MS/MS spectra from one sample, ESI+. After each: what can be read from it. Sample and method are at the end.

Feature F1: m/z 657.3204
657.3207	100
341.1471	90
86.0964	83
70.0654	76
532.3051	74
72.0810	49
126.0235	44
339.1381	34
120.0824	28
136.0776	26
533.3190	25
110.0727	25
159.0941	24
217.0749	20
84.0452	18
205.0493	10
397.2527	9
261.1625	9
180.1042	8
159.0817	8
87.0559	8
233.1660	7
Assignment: Low-mass fragments fit 87.0559 C3H7N2O+, 86.0964 C5H12N+, 84.0452 C4H6NO+, 72.0810 C4H10N+, 70.0654 C4H8N+. tR 181 s.

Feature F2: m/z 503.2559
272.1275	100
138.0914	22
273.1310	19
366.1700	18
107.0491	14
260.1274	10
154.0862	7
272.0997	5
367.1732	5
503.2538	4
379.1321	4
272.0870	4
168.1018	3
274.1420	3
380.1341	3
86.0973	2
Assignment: Formula candidates: C27H39N2O5S+, score 0.10. tR 189 s.

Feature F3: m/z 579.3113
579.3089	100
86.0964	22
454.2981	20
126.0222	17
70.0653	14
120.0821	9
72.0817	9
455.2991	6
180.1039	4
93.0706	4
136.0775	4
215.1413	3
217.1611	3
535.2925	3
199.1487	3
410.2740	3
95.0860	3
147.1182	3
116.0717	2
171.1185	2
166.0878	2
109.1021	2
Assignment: Low-mass fragments fit 116.0717 C5H10NO2+, 109.1021 C8H13+, 95.0860 C7H11+, 93.0706 C7H9+, 86.0964 C5H12N+, 72.0817 C4H10N+, 70.0653 C4H8N+. tR 188 s.

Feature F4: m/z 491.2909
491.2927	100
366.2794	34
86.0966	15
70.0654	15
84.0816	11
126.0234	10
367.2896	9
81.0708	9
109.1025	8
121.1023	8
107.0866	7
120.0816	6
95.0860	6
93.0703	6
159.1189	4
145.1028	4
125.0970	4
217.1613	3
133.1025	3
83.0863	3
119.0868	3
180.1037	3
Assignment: Low-mass fragments fit 125.0970 C8H13O+, 121.1023 C9H13+, 120.0816 C8H10N+, 119.0868 C9H11+, 107.0866 C8H11+, 95.0860 C7H11+, 93.0703 C7H9+, 86.0966 C5H12N+, 84.0816 C5H10N+, 83.0863 C6H11+, 81.0708 C6H9+, 70.0654 C4H8N+. tR 199 s.

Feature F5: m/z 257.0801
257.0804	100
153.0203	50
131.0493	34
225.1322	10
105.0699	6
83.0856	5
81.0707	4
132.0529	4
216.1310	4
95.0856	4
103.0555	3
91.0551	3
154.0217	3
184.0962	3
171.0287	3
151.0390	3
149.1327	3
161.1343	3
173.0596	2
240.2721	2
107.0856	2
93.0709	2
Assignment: Ion formula C15H13O4+; adduct and structure open. tR 270 s.

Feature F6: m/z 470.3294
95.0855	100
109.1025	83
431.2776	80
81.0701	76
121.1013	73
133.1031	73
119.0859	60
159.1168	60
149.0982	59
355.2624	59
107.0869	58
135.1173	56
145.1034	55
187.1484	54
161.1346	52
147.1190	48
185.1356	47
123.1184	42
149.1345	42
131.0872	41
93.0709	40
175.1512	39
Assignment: Low-mass fragments fit 159.1168 C12H15+, 135.1173 C10H15+, 121.1013 C9H13+, 119.0859 C9H11+, 95.0855 C7H11+, 93.0709 C7H9+, 81.0701 C6H9+. tR 276 s.

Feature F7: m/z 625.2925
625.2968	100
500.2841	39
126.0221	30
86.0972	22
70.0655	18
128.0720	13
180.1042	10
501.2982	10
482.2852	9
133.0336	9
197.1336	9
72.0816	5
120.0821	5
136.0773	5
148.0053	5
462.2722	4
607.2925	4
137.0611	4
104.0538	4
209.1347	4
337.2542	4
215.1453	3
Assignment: Low-mass fragments fit 86.0972 C5H12N+, 72.0816 C4H10N+, 70.0655 C4H8N+. tR 192 s.

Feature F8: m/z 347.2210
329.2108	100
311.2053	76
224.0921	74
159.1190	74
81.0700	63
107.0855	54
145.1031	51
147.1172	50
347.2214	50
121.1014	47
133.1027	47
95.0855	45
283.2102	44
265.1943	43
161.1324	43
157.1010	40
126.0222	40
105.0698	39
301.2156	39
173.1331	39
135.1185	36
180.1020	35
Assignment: Mass differences fit H2O to 329.2108, CH2O2 to 301.2156. Low-mass fragments fit 173.1331 C13H17+, 161.1324 C12H17+, 157.1010 C12H13+, 147.1172 C11H15+, 121.1014 C9H13+, 107.0855 C8H11+, 105.0698 C8H9+, 95.0855 C7H11+, 81.0700 C6H9+. tR 187 s.

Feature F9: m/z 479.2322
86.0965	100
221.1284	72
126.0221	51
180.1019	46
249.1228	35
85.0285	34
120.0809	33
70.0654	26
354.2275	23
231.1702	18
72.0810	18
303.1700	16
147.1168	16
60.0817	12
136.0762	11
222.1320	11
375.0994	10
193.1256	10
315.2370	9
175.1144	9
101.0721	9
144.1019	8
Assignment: Low-mass fragments fit 147.1168 C11H15+, 120.0809 C8H10N+, 101.0721 C4H9N2O+, 86.0965 C5H12N+, 85.0285 C4H5O2+, 72.0810 C4H10N+, 70.0654 C4H8N+, 60.0817 C3H10N+. tR 164 s.

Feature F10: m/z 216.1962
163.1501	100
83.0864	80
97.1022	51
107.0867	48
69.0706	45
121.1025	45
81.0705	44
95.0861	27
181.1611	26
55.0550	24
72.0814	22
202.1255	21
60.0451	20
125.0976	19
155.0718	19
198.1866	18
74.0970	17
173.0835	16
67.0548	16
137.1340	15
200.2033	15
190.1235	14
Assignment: Ion formula C12H26NO2+; adduct and structure open. tR 214 s.
Assigned peaks: m/z 198.1866 C12H24NO+ loss of H2O | m/z 107.0867 C8H11+ | m/z 97.1022 C7H13+ | m/z 95.0861 C7H11+ | m/z 83.0864 C6H11+ | m/z 81.0705 C6H9+ | m/z 74.0970 C4H12N+ | m/z 72.0814 C4H10N+ | m/z 69.0706 C5H9+ | m/z 67.0548 C5H7+ | m/z 60.0451 C2H6NO+ | m/z 55.0550 C4H7+
Possible structures for C12H25NO2 [M+H]+ (probability): 12-hydroxydodecanamide, NC(=O)CCCCCCCCCCCO: 15% | 3-hydroxydodecanamide, CCCCCCCCCC(O)CC(N)=O: 7% | something else: 78%

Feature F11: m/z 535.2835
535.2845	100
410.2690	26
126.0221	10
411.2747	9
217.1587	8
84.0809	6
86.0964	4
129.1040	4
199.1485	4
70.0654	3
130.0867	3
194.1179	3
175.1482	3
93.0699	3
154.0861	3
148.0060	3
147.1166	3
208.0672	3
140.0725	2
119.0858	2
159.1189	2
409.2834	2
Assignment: Low-mass fragments fit 147.1166 C11H15+, 119.0858 C9H11+, 93.0699 C7H9+, 86.0964 C5H12N+, 84.0809 C5H10N+, 70.0654 C4H8N+. tR 186 s.

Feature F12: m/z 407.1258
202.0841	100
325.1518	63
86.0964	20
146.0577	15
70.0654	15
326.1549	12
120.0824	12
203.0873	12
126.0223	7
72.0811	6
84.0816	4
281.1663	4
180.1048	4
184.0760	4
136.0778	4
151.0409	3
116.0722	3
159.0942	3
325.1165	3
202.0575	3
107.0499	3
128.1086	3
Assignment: Low-mass fragments fit 86.0964 C5H12N+, 72.0811 C4H10N+, 70.0654 C4H8N+. tR 165 s.

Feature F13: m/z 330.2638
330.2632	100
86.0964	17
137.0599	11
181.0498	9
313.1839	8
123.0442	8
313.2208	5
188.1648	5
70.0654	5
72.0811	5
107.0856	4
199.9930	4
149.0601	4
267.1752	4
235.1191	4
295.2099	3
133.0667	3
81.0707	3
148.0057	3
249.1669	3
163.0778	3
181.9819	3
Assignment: Low-mass fragments fit 107.0856 C8H11+, 86.0964 C5H12N+, 81.0707 C6H9+, 72.0811 C4H10N+, 70.0654 C4H8N+. tR 163 s.

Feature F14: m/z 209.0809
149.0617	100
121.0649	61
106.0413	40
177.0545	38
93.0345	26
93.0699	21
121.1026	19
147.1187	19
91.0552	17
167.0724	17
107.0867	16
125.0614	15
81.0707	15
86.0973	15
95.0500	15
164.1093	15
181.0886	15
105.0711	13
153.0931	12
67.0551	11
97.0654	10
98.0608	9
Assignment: Mass differences fit CH4O to 177.0545. Low-mass fragments fit 107.0867 C8H11+, 105.0711 C8H9+, 98.0608 C5H8NO+, 97.0654 C6H9O+, 95.0500 C6H7O+, 93.0699 C7H9+, 93.0345 C6H5O+, 91.0552 C7H7+, 81.0707 C6H9+, 67.0551 C5H7+. tR 172 s.

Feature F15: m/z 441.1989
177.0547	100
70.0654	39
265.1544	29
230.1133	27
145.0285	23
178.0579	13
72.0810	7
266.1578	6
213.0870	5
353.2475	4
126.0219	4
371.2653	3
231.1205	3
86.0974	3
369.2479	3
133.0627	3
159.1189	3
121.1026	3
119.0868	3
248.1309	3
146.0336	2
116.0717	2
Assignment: Tentatively Diferuloyl putrescine, COc1cc(C=CC(=O)NCCCCNC(=O)C=Cc2ccc(O)c(OC)c2)ccc1O or a related isomer (C24H28N2O6, [M+H]+). A better scan would help confirm this. tR 192 s.
Assigned peaks: m/z 265.1544 C14H21N2O3+ | m/z 213.0870 C9H13N2O4+ | m/z 177.0547 C10H9O3+ | m/z 145.0285 C9H5O2+ | m/z 72.0810 C4H10N+ | m/z 70.0654 C4H8N+
Possible structures for C24H28N2O6 [M+H]+ (probability): Diferuloyl putrescine, COc1cc(C=CC(=O)NCCCCNC(=O)C=Cc2ccc(O)c(OC)c2)ccc1O: 35% | COc1cc(C=CC(=O)N(CCCCN)C(=O)C=Cc2ccc(O)c(OC)c2)ccc1O: 6% | something else: 59%

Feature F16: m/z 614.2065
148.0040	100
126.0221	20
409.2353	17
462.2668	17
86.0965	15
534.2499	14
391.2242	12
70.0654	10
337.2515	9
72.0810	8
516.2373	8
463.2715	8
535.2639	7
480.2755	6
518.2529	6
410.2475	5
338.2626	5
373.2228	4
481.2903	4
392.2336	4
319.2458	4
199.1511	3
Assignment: C26H41NNaO10S2+; most likely C26H41NO10S2 as [M+Na]+. No structure assigned. Class: Steroids and steroid derivatives. This ion alone may not settle the call. tR 182 s.
Assigned peaks: m/z 534.2499 C26H41NNaO7S+ loss of SO3 | m/z 518.2529 C26H41NNaO6S+ loss of O4S | m/z 516.2373 C26H39NNaO6S+ loss of H2O4S | m/z 410.2475 C24H37NNaOS+ | m/z 409.2353 C24H34NaO4+ | m/z 126.0221 C2H8NO3S+ | m/z 86.0965 C5H12N+ | m/z 72.0810 C4H10N+ | m/z 70.0654 C4H8N+

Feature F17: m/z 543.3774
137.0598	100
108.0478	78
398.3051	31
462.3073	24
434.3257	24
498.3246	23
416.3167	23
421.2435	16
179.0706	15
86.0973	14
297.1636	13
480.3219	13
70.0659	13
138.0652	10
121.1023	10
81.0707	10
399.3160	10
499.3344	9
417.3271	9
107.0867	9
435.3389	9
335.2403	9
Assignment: Low-mass fragments fit 121.1023 C9H13+, 107.0867 C8H11+, 86.0973 C5H12N+, 81.0707 C6H9+, 70.0659 C4H8N+. tR 209 s.

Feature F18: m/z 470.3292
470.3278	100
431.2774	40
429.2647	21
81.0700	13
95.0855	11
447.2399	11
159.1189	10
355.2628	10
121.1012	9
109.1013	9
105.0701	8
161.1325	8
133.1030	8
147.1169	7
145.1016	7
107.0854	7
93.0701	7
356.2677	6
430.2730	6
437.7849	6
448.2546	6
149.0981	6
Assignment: Low-mass fragments fit 161.1325 C12H17+, 147.1169 C11H15+, 145.1016 C11H13+, 121.1012 C9H13+, 109.1013 C8H13+, 107.0854 C8H11+, 105.0701 C8H9+, 95.0855 C7H11+, 93.0701 C7H9+, 81.0700 C6H9+. tR 254 s.

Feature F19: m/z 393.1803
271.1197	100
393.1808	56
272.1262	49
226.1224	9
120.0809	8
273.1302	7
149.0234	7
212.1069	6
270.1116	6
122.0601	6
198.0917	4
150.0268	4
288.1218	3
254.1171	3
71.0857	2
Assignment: Formula candidates: C23H25N2O4+, score 0.79; C15H29N4O6S+, score 0.21. The first would be C23H24N2O4 as [M+H]+. Under C23H25N2O4+: fragments: 272.1262 C16H18NO3+, 270.1116 C16H16NO3+, 226.1224 C15H16NO+, 212.1069 C14H14NO+, 198.0917 C13H12NO+, 149.0234 C8H5O3+, 122.0601 C7H8NO+, 120.0809 C8H10N+. tR 217 s.

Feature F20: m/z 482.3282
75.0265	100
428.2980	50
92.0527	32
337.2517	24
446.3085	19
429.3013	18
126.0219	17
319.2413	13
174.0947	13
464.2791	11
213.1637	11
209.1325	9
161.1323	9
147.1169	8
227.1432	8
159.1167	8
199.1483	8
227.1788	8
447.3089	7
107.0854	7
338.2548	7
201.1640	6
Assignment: Tentatively CSCCNC(=O)CCC(C)C1CCC2C3C(O)CC4CC(O)CCC4(C)C3CC(O)C12C or a related isomer (C27H47NO4S, [M+H]+). Class: Steroids and steroid derivatives. tR 269 s.
Assigned peaks: m/z 446.3085 C27H44NO2S+ loss of 2 H2O | m/z 428.2980 C27H42NOS+ loss of 3 H2O | m/z 337.2517 C24H33O+ | m/z 319.2413 C24H31+ | m/z 227.1788 C17H23+ | m/z 227.1432 C16H19O+ | m/z 213.1637 C16H21+ | m/z 209.1325 C16H17+ | m/z 201.1640 C15H21+ | m/z 199.1483 C15H19+ | m/z 174.0947 C8H16NOS+ | m/z 161.1323 C12H17+ | m/z 159.1167 C12H15+ | m/z 147.1169 C11H15+ | m/z 126.0219 C2H8NO3S+ | m/z 107.0854 C8H11+ | m/z 92.0527 C3H10NS+ | m/z 75.0265 C3H7S+
Possible structures for C27H47NO4S [M+H]+ (probability): CSCCNC(=O)CCC(C)C1CCC2C3C(O)CC4CC(O)CCC4(C)C3CC(O)C12C: 40% | CSCCNC(=O)CCC(C)C1CCC2C3C(O)C(O)C4CC(O)CCC4(C)C3CCC12C: 13% | something else: 47%

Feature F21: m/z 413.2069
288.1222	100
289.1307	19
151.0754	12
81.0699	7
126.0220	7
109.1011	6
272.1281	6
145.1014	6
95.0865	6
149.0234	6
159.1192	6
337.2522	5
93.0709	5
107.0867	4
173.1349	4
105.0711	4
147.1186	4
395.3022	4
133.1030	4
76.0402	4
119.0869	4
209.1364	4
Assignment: Low-mass fragments fit 145.1014 C11H13+, 109.1011 C8H13+, 95.0865 C7H11+, 81.0699 C6H9+. tR 209 s.

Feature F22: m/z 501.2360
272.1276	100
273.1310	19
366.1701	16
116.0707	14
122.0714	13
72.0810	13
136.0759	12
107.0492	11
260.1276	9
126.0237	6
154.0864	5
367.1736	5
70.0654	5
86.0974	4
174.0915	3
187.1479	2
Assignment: Low-mass fragments fit 116.0707 C5H10NO2+, 72.0810 C4H10N+. tR 185 s.

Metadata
Organism: Mus musculus
Mass spectrometer: Q-Exactive
Preparation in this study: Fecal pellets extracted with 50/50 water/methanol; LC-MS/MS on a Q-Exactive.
Sample metadata: time: collection 7; medium: high-fat diet; treatment: room air control; extract: 50/50 water/methanol; dose: 4 weeks; material: feces; genotype: LDLR knockout; setting: On counter; cage: 12; latitude and longitude as deposited: 32.84 N, 117.26 W
Title: Mouse Fecal Metabolites
Keywords: Mouse, Fecal, Feces
